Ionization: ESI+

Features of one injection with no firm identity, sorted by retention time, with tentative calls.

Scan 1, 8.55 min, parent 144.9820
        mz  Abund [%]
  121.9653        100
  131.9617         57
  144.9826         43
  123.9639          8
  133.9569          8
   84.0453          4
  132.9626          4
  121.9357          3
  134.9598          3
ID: Likely inorganic or metal-containing ion.

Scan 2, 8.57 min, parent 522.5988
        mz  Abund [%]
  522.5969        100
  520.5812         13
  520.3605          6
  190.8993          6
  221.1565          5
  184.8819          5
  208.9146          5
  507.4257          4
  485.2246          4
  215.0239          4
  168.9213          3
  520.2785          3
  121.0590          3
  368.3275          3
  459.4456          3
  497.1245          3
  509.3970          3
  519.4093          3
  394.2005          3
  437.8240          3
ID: Best ion formula, uncertain: C36H76N+. A better scan would help confirm this.

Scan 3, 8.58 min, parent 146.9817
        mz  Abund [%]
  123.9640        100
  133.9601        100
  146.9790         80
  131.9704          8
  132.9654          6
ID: Likely inorganic or metal-containing ion. A better scan would help confirm this.

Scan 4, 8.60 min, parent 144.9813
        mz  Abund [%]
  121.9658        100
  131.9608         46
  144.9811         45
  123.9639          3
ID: Likely inorganic or metal-containing ion.

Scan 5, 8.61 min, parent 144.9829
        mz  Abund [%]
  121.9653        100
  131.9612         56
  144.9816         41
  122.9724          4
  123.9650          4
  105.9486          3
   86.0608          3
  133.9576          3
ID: Likely inorganic or metal-containing ion.

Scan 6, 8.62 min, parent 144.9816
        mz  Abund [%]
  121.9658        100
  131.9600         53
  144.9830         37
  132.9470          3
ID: Likely inorganic or metal-containing ion.

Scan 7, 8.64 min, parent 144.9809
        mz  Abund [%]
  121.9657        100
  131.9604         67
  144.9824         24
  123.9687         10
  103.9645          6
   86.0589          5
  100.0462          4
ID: Likely inorganic or metal-containing ion.

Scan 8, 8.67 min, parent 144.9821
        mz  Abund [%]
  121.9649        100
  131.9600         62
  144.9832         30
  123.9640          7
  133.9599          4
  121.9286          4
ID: Likely inorganic or metal-containing ion.

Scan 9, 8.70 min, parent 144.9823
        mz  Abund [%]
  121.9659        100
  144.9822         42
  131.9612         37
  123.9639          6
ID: Likely inorganic or metal-containing ion.

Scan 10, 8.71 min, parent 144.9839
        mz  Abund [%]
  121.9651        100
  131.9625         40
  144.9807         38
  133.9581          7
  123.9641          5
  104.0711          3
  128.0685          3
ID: Best ion formula, uncertain: C5H2N2NaS+. A better scan would help confirm this. Some main peaks are unassigned, so the spectrum may be mixed.

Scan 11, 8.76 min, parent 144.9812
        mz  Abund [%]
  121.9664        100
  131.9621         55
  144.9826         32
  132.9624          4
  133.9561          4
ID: Likely inorganic or metal-containing ion.

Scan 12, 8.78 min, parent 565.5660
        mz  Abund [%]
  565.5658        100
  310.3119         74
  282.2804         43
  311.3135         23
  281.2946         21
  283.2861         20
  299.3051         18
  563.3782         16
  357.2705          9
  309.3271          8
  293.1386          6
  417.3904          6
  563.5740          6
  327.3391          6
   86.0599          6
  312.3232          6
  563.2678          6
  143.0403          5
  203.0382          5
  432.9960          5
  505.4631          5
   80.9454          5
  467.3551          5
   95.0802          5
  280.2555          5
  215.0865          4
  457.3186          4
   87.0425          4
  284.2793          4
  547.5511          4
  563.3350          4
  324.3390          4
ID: The ion is C36H73N2O2+. A better scan would help confirm this.

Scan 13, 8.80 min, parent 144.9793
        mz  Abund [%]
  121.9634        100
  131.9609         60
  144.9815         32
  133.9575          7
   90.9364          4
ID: Likely inorganic or metal-containing ion. A better scan would help confirm this.

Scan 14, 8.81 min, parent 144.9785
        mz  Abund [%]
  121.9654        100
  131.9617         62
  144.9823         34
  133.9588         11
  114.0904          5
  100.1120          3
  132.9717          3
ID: Likely inorganic or metal-containing ion.

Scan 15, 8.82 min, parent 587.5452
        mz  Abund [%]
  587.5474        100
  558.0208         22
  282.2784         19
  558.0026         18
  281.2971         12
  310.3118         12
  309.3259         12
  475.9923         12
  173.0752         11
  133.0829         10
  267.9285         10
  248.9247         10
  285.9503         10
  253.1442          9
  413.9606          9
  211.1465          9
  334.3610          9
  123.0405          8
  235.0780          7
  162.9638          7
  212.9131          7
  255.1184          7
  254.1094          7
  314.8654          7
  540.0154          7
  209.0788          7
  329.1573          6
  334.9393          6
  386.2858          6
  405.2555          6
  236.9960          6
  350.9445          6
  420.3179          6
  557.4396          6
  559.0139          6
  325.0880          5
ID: Best ion formula, uncertain: C36H72N2NaO2+. This ion alone may not settle the call.

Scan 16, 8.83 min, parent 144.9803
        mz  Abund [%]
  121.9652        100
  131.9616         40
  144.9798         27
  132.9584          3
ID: Likely inorganic or metal-containing ion.
